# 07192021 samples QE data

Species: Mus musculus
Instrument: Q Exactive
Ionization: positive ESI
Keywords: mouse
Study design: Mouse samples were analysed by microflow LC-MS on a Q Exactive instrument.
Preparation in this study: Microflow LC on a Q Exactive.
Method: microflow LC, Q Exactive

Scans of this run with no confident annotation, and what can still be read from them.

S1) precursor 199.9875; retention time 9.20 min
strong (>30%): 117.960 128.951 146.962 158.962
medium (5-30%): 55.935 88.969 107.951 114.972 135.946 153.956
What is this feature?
Reads as inorganic or metal-containing ion. Estimated probability 0.80.

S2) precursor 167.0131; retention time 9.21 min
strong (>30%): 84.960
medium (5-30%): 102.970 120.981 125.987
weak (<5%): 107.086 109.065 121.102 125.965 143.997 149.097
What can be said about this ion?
Reads as inorganic or metal-containing ion. Estimated probability 0.80.

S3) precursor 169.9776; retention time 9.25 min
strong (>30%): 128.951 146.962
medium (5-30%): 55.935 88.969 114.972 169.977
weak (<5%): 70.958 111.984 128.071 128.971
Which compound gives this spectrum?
Reads as inorganic or metal-containing ion. Estimated probability 0.80.

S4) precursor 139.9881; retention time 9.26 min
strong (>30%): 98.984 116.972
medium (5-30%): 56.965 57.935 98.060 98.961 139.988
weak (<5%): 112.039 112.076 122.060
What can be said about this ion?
Reads as inorganic or metal-containing ion. Estimated probability 0.80.

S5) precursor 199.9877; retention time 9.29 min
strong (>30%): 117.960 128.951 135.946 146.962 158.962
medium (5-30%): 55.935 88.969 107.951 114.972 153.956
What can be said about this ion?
Reads as inorganic or metal-containing ion. Estimated probability 0.80.

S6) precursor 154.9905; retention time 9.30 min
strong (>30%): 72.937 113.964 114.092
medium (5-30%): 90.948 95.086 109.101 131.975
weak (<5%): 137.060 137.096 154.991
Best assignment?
Reads as iron adduct ion (FeC4H7N2O+). Estimated probability 0.96.

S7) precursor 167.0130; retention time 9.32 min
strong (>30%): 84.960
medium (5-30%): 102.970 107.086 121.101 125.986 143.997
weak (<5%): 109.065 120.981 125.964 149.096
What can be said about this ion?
Reads as inorganic or metal-containing ion. Estimated probability 0.80.

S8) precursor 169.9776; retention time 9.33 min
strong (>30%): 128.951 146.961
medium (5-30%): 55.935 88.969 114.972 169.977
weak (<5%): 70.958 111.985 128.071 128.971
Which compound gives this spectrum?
Reads as inorganic or metal-containing ion. Estimated probability 0.80.

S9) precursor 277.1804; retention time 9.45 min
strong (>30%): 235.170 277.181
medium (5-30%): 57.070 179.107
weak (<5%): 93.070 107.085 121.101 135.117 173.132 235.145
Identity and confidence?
C17H25O3+; most likely C17H24O3 as [M+H]+. No structure assigned. Estimated probability 0.71.
Candidates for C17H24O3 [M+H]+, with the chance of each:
  (2,6-ditert-butyl-4-formylphenyl) acetate, CC(=O)Oc1c(C(C)(C)C)cc(C=O)cc1C(C)(C)C (0.37)
  (3,6-ditert-butyl-2-formylphenyl) acetate, CC(=O)Oc1c(C(C)(C)C)ccc(C(C)(C)C)c1C=O (0.05)
  (2,4-ditert-butyl-6-formylphenyl) acetate, CC(=O)Oc1c(C=O)cc(C(C)(C)C)cc1C(C)(C)C (0.04)
  other (0.54)
Assigned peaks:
  57.070 = C4H9+
  93.070 = C7H9+ (C10H16O3 lost)
  121.101 = C9H13+ (C8H12O3 lost)
  173.132 = C13H17+ (C4H8O3 lost)
  179.107 = C11H15O2+ (C6H10O lost)
  235.170 = C15H23O2+ (C2H2O lost)
  277.181 = precursor

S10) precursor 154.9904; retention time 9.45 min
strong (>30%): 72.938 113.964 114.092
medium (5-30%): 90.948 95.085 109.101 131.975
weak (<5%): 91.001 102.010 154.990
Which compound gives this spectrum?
Reads as iron adduct ion (FeC4H7N2O+). Estimated probability 0.96.

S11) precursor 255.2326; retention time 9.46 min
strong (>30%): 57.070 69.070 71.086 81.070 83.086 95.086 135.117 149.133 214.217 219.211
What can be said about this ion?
Ion formula C16H31O2+; adduct and structure open. Likely class: Fatty Acyls. Estimated probability 1.00.
Assigned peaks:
  57.070 = C4H9+ (C12H22O2 lost)
  69.070 = C5H9+ (C11H22O2 lost)
  71.086 = C5H11+ (C11H20O2 lost)
  81.070 = C6H9+ (C10H22O2 lost)
  83.086 = C6H11+ (C10H20O2 lost)
  95.086 = C7H11+ (C9H20O2 lost)
  135.117 = C10H15+ (C6H16O2 lost)
  219.211 = C16H27+ (2 H2O lost)

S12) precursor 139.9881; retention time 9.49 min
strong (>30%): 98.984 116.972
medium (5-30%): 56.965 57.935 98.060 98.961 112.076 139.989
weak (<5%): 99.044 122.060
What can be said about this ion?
Reads as inorganic or metal-containing ion. Estimated probability 0.80.

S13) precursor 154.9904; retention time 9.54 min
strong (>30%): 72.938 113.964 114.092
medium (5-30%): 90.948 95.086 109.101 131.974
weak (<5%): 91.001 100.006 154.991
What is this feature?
Reads as iron adduct ion (FeC4H7N2O+). Estimated probability 0.96.

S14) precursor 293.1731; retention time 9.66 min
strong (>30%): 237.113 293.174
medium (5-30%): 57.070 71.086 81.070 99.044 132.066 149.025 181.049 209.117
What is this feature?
By mass alone: 99.044 C5H7O2+, 81.070 C6H9+, 71.086 C5H11+, 57.070 C4H9+.

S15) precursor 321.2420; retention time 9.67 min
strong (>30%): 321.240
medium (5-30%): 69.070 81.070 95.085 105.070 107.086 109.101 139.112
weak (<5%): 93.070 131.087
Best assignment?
By mass alone: 139.112 C9H15O+, 109.101 C8H13+, 107.086 C8H11+, 105.070 C8H9+, 95.085 C7H11+, 93.070 C7H9+, 81.070 C6H9+, 69.070 C5H9+. Candidate ion formulas, none certain: C20H33O3+ 0.27. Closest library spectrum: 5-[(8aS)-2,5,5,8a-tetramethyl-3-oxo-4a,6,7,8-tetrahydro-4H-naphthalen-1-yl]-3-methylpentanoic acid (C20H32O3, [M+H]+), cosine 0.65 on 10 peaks; too weak to name it.

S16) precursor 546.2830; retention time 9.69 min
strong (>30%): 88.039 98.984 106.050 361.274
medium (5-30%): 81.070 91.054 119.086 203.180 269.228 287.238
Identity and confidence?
Tentatively the lipid LPS 20:4 (C26H44NO9P, [M+H]+). Estimated probability 0.57.
Assigned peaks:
  81.070 = C6H9+
  88.039 = C3H6NO2+
  91.054 = C7H7+
  98.984 = H4O4P+
  106.050 = C3H8NO3+
  119.086 = C9H11+
  203.180 = C15H23+
  287.238 = C20H31O+
  361.274 = C23H37O3+ (C3H8NO6P lost)

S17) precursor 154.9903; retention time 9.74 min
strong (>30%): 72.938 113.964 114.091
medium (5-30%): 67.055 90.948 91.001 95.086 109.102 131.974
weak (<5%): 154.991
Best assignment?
Reads as iron adduct ion (FeC4H7N2O+). Estimated probability 0.96.

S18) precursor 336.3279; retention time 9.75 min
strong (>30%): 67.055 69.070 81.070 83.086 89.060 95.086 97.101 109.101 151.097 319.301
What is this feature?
Ion formula probably C22H42NO+. Estimated probability 0.87.
Assigned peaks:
  67.055 = C5H7+
  69.070 = C5H9+
  81.070 = C6H9+
  83.086 = C6H11+
  95.086 = C7H11+
  97.101 = C7H13+
  109.101 = C8H13+
  319.301 = C22H39O+ (NH3 lost)

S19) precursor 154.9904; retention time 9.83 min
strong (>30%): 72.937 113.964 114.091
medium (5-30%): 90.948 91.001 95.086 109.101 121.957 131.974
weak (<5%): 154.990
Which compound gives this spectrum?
Reads as iron adduct ion (FeC4H7N2O+). Estimated probability 0.96.

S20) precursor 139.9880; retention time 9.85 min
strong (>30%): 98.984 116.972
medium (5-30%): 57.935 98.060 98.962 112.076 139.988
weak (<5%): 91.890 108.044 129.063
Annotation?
Reads as inorganic or metal-containing ion. Estimated probability 0.80.

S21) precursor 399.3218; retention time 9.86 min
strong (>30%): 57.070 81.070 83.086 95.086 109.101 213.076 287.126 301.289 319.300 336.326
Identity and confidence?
Ion formula probably C22H43N2O4+. This spectrum alone may not be enough to confirm it.

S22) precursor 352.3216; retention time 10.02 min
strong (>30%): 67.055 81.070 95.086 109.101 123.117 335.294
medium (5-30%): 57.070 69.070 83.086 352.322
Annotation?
Tentatively the lipid FA 22:3 (C22H38O2, [M+NH4]+). Estimated probability 0.51.
Assigned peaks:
  57.070 = C4H9+
  67.055 = C5H7+
  69.070 = C5H9+
  81.070 = C6H9+
  83.086 = C6H11+
  95.086 = C7H11+
  109.101 = C8H13+
  123.117 = C9H15+
  335.294 = C22H39O2+ (NH3 lost)
  352.322 = precursor

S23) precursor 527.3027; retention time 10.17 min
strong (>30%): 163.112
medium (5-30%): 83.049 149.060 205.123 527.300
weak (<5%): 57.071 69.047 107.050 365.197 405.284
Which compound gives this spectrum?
By mass alone: 163.112 C11H15O+, 83.049 C5H7O+. Candidate ion formulas, none certain: C28H47O7S+ 0.17; C31H43O7+ 0.09; C32H39N4O3+ 0.08.

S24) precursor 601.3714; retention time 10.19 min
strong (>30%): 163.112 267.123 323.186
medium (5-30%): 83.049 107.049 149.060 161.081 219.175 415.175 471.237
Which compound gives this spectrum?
Ion formula probably C35H53O8+. Estimated probability 0.63.
Candidates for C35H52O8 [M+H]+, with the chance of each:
  CC(C)(C)c1cc(CCC(=O)OCC(CO)(CO)COC(=O)CCc2cc(C(C)(C)C)c(O)c(C(C)(C)C)c2)ccc1O (in silico) (0.16)
  other (0.84)
Assigned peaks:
  83.049 = C5H7O+
  107.049 = C7H7O+
  149.060 = C9H9O2+
  161.081 = C7H13O4+
  163.112 = C11H15O+
  219.175 = C15H23O+
  267.123 = C14H19O5+
  323.186 = C18H27O5+
  415.175 = C23H27O7+ (C12H26O lost)
  471.237 = C27H35O7+ (C8H18O lost)

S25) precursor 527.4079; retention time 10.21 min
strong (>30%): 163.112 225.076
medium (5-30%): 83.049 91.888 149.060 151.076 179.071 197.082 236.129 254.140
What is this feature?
By mass alone: 163.112 C11H15O+, 83.049 C5H7O+.

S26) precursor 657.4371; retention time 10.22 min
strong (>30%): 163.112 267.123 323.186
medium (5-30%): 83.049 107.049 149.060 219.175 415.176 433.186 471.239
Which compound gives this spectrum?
Tentatively CC(C)(C)c1cc(CCC(=O)OCC(CO)(CO)COC(=O)CCc2cc(C(C)(C)C)c(O)c(C(C)(C)C)c2)cc(C(C)(C)C)c1O (C39H60O8, [M+H]+). Estimated probability 0.62.
Candidates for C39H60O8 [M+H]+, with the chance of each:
  CC(C)(C)c1cc(CCC(=O)OCC(CO)(CO)COC(=O)CCc2cc(C(C)(C)C)c(O)c(C(C)(C)C)c2)cc(C(C)(C)C)c1O (0.62)
  CC(C)(C)c1cc(CCC(=O)OCC(C)(COC(=O)CCc2cc(C(C)(C)C)c(O)c(C(C)(C)C)c2)C(O)O)cc(C(C)(C)C)c1O (0.07)
  other (0.31)
Assigned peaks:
  83.049 = C5H7O+
  107.049 = C7H7O+
  149.060 = C9H9O2+
  163.112 = C11H15O+
  219.175 = C15H23O+
  267.123 = C14H19O5+
  323.186 = C18H27O5+
  415.176 = C23H27O7+
  433.186 = C23H29O8+
  471.239 = C27H35O7+ (C12H26O lost)

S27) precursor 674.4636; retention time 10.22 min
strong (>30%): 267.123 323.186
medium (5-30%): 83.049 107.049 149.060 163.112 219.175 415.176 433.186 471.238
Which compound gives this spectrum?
[M+NH4]+ of C39H60O8, probably CC(C)(C)c1cc(CCC(=O)OCC(CO)(CO)COC(=O)CCc2cc(C(C)(C)C)c(O)c(C(C)(C)C)c2)cc(C(C)(C)C)c1O. Estimated probability 0.77.
Candidates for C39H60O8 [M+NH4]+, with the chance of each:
  CC(C)(C)c1cc(CCC(=O)OCC(CO)(CO)COC(=O)CCc2cc(C(C)(C)C)c(O)c(C(C)(C)C)c2)cc(C(C)(C)C)c1O (0.77)
  other (0.23)
Assigned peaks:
  83.049 = C5H7O+
  107.049 = C7H7O+ hydroxybenzyl
  149.060 = C9H9O2+
  163.112 = C11H15O+
  219.175 = C15H23O+ from *Cc1cc(C(C)(C)C)c(O)c(C(C)(C)C)c1
  267.123 = C14H19O5+
  323.186 = C18H27O5+
  433.186 = C23H29O8+

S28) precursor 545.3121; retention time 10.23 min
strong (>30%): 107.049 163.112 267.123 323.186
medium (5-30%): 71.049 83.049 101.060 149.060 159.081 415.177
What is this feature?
[M+H]+ of C31H44O8, probably CC(C)(C)c1cc(CCC(=O)OCC(CO)(CO)COC(=O)CCc2ccc(O)c(C(C)(C)C)c2)ccc1O. Estimated probability 0.72.
Candidates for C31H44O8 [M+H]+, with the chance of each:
  CC(C)(C)c1cc(CCC(=O)OCC(CO)(CO)COC(=O)CCc2ccc(O)c(C(C)(C)C)c2)ccc1O (0.72)
  other (0.28)
Assigned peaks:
  71.049 = C4H7O+
  83.049 = C5H7O+
  101.060 = C5H9O2+
  107.049 = C7H7O+ hydroxybenzyl
  149.060 = C9H9O2+
  159.081 = C11H11O+
  163.112 = C11H15O+ from *Cc1ccc(O)c(C(C)(C)C)c1
  267.123 = C14H19O5+
  323.186 = C18H27O5+ from *CC(CO)(CO)COC(=O)CCc1ccc(O)c(C(C)(C)C)c1
  415.177 = C23H27O7+ (C8H18O lost)

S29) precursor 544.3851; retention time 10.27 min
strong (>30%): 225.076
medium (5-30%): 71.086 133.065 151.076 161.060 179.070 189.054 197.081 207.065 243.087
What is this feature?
By mass alone: 151.076 C9H11O2+, 71.086 C5H11+.

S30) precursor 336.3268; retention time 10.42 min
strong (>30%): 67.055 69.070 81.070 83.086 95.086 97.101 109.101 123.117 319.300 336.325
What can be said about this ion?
Tentatively the lipid FA 22:2 amide (C22H41NO, [M+H]+). Estimated probability 0.61.
Assigned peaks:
  67.055 = C5H7+
  69.070 = C5H9+
  81.070 = C6H9+
  83.086 = C6H11+
  95.086 = C7H11+
  97.101 = C7H13+
  109.101 = C8H13+
  123.117 = C9H15+
  319.300 = C22H39O+ (NH3 lost)
  336.325 = precursor
